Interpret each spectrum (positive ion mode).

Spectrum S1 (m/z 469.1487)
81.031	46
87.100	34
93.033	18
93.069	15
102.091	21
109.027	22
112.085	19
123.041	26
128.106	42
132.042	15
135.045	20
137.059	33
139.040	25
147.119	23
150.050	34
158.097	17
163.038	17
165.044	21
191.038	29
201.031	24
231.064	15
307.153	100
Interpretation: By mass alone: 158.097 C11H12N+, 139.040 C7H7O3+, 93.069 C7H9+. Formula: undetermined. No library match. tR 197 s.

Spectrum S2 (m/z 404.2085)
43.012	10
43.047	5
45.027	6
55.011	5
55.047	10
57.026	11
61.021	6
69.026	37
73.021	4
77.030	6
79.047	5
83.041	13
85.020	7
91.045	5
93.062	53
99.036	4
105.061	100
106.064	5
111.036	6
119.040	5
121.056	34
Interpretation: Best ion formula, uncertain: C22H30NO6+. Some main peaks are unassigned, so the spectrum may be mixed. tR 296 s.

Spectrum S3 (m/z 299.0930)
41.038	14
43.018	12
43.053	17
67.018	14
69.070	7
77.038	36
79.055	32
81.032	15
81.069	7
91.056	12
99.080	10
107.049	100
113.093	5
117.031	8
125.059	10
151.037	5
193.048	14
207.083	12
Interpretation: Likely formula C17H14O5 ([M+H]+, ion C17H15O5+). tR 199 s.
Annotated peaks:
m/z 107.049 C7H7O+
m/z 79.055 C6H7+
m/z 69.070 C5H9+
m/z 67.018 C4H3O+
m/z 43.053 C3H7+
m/z 43.018 C2H3O+

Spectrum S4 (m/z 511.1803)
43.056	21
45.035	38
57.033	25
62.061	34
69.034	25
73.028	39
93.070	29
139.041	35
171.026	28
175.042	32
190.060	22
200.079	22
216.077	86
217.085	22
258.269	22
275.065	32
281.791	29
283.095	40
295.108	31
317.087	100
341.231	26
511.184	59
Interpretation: By mass alone: 93.070 C7H9+, 69.034 C4H5O+, 57.033 C3H5O+. Formula: undetermined. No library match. tR 191 s.

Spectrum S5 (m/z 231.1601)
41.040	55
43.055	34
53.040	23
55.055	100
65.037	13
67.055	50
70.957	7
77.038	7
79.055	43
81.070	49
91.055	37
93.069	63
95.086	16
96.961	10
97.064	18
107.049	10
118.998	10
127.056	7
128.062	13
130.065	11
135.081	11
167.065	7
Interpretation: Likely formula C12H22O4 ([M+H]+, ion C12H23O4+). tR 181 s.
Annotated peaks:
m/z 135.081 C9H11O+ (loss of C3H12O3)
m/z 107.049 C7H7O+
m/z 95.086 C7H11+
m/z 93.069 C7H9+
m/z 91.055 C7H7+
m/z 81.070 C6H9+
m/z 79.055 C6H7+
m/z 77.038 C6H5+
m/z 67.055 C5H7+
m/z 55.055 C4H7+
m/z 53.040 C4H5+
m/z 43.055 C3H7+

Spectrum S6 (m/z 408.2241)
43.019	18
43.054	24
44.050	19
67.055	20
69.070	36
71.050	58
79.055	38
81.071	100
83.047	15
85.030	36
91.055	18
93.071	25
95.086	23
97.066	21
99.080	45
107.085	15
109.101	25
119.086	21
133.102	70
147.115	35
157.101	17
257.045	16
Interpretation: Likely formula C18H30O9 ([M+NH4]+, ion C18H34NO9+). This scan alone may not settle the call. tR 175 s.
Annotated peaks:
m/z 157.101 C12H13+
m/z 133.102 C10H13+
m/z 119.086 C9H11+
m/z 109.101 C8H13+
m/z 107.085 C8H11+
m/z 99.080 C6H11O+
m/z 95.086 C7H11+
m/z 93.071 C7H9+
m/z 91.055 C7H7+
m/z 81.071 C6H9+
m/z 79.055 C6H7+
m/z 71.050 C4H7O+
m/z 69.070 C5H9+
m/z 67.055 C5H7+
m/z 43.054 C3H7+

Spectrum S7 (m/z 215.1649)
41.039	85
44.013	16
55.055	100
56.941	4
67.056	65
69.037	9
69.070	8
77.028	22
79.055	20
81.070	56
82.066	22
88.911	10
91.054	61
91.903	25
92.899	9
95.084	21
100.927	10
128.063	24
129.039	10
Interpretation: Best ion formula, uncertain: C12H23O3+. tR 208 s.
Annotated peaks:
m/z 91.054 C7H7+
m/z 81.070 C6H9+
m/z 79.055 C6H7+
m/z 69.070 C5H9+
m/z 55.055 C4H7+
m/z 41.039 C3H5+

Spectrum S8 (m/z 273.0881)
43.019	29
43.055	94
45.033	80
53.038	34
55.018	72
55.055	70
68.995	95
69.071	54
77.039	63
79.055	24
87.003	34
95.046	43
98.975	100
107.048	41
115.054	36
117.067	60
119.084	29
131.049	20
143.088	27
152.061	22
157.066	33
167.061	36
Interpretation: Best ion formula, uncertain: C14H13N2O4+. This scan alone may not settle the call. tR 183 s.

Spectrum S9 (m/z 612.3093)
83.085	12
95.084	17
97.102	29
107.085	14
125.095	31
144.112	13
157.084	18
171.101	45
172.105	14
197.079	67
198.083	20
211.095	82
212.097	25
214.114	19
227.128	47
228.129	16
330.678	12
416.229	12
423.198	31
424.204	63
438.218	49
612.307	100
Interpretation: Best ion formula, uncertain: C29H48NaO12+. tR 312 s.

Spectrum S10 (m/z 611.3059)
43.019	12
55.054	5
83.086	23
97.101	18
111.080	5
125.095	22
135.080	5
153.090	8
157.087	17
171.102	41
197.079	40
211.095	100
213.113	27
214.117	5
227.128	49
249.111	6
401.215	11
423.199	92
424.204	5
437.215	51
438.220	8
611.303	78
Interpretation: Best ion formula, uncertain: C29H48NaO12+. tR 309 s.
Annotated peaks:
m/z 611.303 C29H48NaO12+ precursor
m/z 437.215 C21H34NaO8+
m/z 423.199 C20H32NaO8+
m/z 401.215 C18H34NaO8+
m/z 249.111 C12H18NaO4+
m/z 227.128 C12H19O4+
m/z 213.113 C11H17O4+
m/z 211.095 C9H16NaO4+
m/z 197.079 C8H14NaO4+
m/z 171.102 C9H15O3+
m/z 157.087 C8H13O3+
m/z 153.090 C7H14NaO2+
m/z 135.080 C9H11O+
m/z 125.095 C8H13O+
m/z 111.080 C7H11O+
m/z 97.101 C7H13+
m/z 83.086 C6H11+
m/z 55.054 C4H7+
m/z 43.019 C2H3O+

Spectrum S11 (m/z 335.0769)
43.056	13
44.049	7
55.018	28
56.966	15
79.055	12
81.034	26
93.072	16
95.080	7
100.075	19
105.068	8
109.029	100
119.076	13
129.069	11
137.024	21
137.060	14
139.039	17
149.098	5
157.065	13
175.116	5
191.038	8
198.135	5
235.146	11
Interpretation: Best ion formula, uncertain: C16H15O8+. tR 192 s.
Structure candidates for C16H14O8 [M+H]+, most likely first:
jaboticabin, COC(=O)Cc1c(O)cc(O)cc1OC(=O)c1ccc(O)c(O)c1 (0.32)
ethyl 2-(3,4-dihydroxybenzoyl)oxy-4,6-dihydroxybenzoate, CCOC(=O)c1c(O)cc(O)cc1OC(=O)c1ccc(O)c(O)c1 (0.09)
O=C(O)CCc1c(O)cc(O)cc1OC(=O)c1ccc(O)c(O)c1 (0.06)
something else (0.53)
Annotated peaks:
m/z 157.065 C11H9O+
m/z 139.039 C7H7O3+
m/z 137.060 C8H9O2+
m/z 137.024 C7H5O3+
m/z 109.029 C6H5O2+
m/z 81.034 C5H5O+
m/z 79.055 C6H7+
m/z 55.018 C3H3O+

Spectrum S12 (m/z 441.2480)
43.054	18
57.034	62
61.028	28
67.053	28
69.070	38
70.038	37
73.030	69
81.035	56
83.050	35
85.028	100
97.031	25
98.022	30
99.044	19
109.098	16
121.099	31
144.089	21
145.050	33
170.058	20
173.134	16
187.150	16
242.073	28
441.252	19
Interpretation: Likely formula C21H38O8 ([M+Na]+, ion C21H38NaO8+). This scan alone may not settle the call. tR 209 s.
Annotated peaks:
m/z 187.150 C14H19+
m/z 173.134 C13H17+
m/z 170.058 C8H10O4+•
m/z 145.050 C6H9O4+
m/z 99.044 C5H7O2+
m/z 85.028 C4H5O2+
m/z 83.050 C5H7O+
m/z 81.035 C5H5O+
m/z 69.070 C5H9+
m/z 61.028 C2H5O2+
m/z 57.034 C3H5O+
m/z 43.054 C3H7+

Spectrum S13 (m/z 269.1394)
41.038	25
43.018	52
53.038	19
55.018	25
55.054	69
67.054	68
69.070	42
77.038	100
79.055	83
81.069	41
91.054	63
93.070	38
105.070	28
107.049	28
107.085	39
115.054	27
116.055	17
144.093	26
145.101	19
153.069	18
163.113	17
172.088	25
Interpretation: Likely formula C14H20O5 ([M+H]+, ion C14H21O5+). tR 194 s.
Annotated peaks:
m/z 172.088 C12H12O+•
m/z 163.113 C11H15O+
m/z 153.069 C12H9+
m/z 145.101 C11H13+
m/z 144.093 C11H12+•
m/z 115.054 C9H7+
m/z 107.049 C7H7O+
m/z 105.070 C8H9+
m/z 93.070 C7H9+
m/z 91.054 C7H7+
m/z 81.069 C6H9+
m/z 79.055 C6H7+
m/z 77.038 C6H5+
m/z 69.070 C5H9+
m/z 67.054 C5H7+
m/z 55.054 C4H7+
m/z 55.018 C3H3O+
m/z 53.038 C4H5+
m/z 43.018 C2H3O+
m/z 41.038 C3H5+

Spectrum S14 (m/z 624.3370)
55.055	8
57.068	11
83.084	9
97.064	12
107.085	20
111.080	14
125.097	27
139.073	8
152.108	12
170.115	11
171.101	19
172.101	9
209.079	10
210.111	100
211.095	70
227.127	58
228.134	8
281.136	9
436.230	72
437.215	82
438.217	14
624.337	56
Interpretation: Likely formula C30H51NO11 ([M+Na]+, ion C30H51NNaO11+). tR 301 s.
Annotated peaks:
m/z 624.337 C30H51NNaO11+ precursor
m/z 436.230 C21H35NNaO7+
m/z 281.136 C13H22NaO5+
m/z 211.095 C9H16NaO4+
m/z 210.111 C9H17NNaO3+
m/z 209.079 C9H14NaO4+
m/z 171.101 C7H16NaO3+
m/z 170.115 C7H17NNaO2+
m/z 152.108 C9H14NO+
m/z 139.073 C6H12NaO2+
m/z 125.097 C8H13O+
m/z 111.080 C7H11O+
m/z 107.085 C8H11+
m/z 97.064 C6H9O+
m/z 55.055 C4H7+

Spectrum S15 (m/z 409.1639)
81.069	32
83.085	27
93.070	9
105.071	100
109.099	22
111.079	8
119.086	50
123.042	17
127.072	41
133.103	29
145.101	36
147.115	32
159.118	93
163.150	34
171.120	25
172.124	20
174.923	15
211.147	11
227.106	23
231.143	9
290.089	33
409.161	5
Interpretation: Best ion formula, uncertain: C22H26NaO6+. tR 296 s.
Annotated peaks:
m/z 409.161 C22H26NaO6+ precursor
m/z 159.118 C12H15+
m/z 145.101 C11H13+
m/z 123.042 C5H8NaO2+
m/z 119.086 C9H11+
m/z 111.079 C5H12NaO+
m/z 105.071 C8H9+
m/z 93.070 C7H9+

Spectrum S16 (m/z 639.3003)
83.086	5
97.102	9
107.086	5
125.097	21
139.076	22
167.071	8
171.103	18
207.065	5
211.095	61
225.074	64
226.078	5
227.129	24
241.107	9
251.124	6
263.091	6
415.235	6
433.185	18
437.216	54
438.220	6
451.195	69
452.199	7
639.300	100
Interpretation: By mass alone: 171.103 C9H15O3+, 107.086 C8H11+, 97.102 C7H13+, 83.086 C6H11+. Formula: undetermined. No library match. tR 293 s.

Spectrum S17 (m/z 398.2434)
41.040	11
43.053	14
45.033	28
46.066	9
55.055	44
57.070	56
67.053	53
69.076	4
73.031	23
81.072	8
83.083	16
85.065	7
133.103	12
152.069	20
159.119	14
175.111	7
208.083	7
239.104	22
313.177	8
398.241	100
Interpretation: [M+Na]+ of C21H33N3O3; best candidate, uncertain: CC(C)(C)C(=O)Nc1cc(NC(=O)C(C)(C)C)cc(NC(=O)C(C)(C)C)c1. This ion alone may not settle the call. tR 315 s.
Annotated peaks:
m/z 398.241 C21H33N3NaO3+ precursor
m/z 175.111 C12H15O+
m/z 152.069 C6H11NNaO2+
m/z 85.065 C5H9O+
m/z 57.070 C4H9+
m/z 55.055 C4H7+
m/z 46.066 C2H8N+
m/z 45.033 C2H5O+
m/z 43.053 C3H7+

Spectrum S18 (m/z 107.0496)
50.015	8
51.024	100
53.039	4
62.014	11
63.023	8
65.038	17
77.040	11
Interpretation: Ion formula C7H7O+; adduct and structure open. This scan alone may not settle the call. tR 198 s.
Annotated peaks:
m/z 65.038 C5H5+ (loss of C2H2O)
m/z 63.023 C5H3+ (loss of C2H4O)
m/z 53.039 C4H5+ (loss of C3H2O)
m/z 51.024 C4H3+ (loss of C3H4O)

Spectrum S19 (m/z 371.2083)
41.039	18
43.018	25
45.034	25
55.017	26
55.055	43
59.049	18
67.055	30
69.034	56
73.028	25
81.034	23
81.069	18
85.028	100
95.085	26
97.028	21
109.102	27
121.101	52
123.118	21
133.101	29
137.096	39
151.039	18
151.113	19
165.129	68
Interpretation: Best ion formula, uncertain: C19H31O7+. tR 184 s.
Annotated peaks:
m/z 165.129 C11H17O+
m/z 151.113 C10H15O+
m/z 151.039 C8H7O3+
m/z 137.096 C9H13O+
m/z 133.101 C10H13+
m/z 121.101 C9H13+
m/z 109.102 C8H13+
m/z 97.028 C5H5O2+
m/z 95.085 C7H11+
m/z 85.028 C4H5O2+
m/z 81.069 C6H9+
m/z 81.034 C5H5O+
m/z 73.028 C3H5O2+
m/z 69.034 C4H5O+
m/z 67.055 C5H7+
m/z 59.049 C3H7O+
m/z 55.055 C4H7+
m/z 45.034 C2H5O+
m/z 43.018 C2H3O+
m/z 41.039 C3H5+

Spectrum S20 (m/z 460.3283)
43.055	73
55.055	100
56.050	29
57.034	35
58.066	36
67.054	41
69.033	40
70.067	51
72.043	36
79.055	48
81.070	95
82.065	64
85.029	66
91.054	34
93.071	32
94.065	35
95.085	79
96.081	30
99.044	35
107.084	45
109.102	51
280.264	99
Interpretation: Mass differences fit C6H12O6 to 280.264. Ranked ion formulas (unconfirmed): C24H46NO7+ (82% of fragment height). Under C24H46NO7+: fragment formulas: 280.264 C18H34NO+, 109.102 C8H13+, 99.044 C5H7O2+, 95.085 C7H11+, 91.054 C7H7+, 85.029 C4H5O2+, 81.070 C6H9+, 79.055 C6H7+, 69.033 C4H5O+, 67.054 C5H7+, 57.034 C3H5O+, 55.055 C4H7+, 43.055 C3H7+. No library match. tR 284 s.

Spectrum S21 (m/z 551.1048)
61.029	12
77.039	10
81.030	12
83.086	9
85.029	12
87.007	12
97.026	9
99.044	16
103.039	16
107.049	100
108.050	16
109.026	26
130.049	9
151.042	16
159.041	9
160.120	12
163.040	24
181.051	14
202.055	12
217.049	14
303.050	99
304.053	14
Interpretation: Best ion formula, uncertain: C24H23O15+. tR 186 s.
Annotated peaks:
m/z 303.050 C15H11O7+
m/z 217.049 C12H9O4+
m/z 163.040 C9H7O3+
m/z 107.049 C7H7O+
m/z 103.039 C4H7O3+
m/z 99.044 C5H7O2+
m/z 85.029 C4H5O2+
m/z 83.086 C6H11+
m/z 77.039 C6H5+
m/z 61.029 C2H5O2+

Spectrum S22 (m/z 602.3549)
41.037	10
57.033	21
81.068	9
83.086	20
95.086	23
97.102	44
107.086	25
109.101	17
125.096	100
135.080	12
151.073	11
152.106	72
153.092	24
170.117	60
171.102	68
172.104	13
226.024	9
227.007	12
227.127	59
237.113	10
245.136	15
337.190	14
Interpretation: Likely formula C30H51NO11 ([M+H]+, ion C30H52NO11+). This ion alone may not settle the call. tR 302 s.
Annotated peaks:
m/z 337.190 C18H27NO5+•
m/z 237.113 C13H17O4+
m/z 227.007 C8H5NO7+•
m/z 171.102 C9H15O3+
m/z 170.117 C9H16NO2+
m/z 153.092 C9H13O2+
m/z 152.106 C9H14NO+
m/z 135.080 C9H11O+
m/z 125.096 C8H13O+
m/z 109.101 C8H13+
m/z 107.086 C8H11+
m/z 97.102 C7H13+
m/z 95.086 C7H11+
m/z 83.086 C6H11+

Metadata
This injection: run type: pooled QC; method: positive ESI, C18, iterative data-dependent MS/MS, collision energy 40 eV
Dataset: Apple Fruit Methanolic Extraction of Metabolites - Data Dependent LC-MSMS
Repository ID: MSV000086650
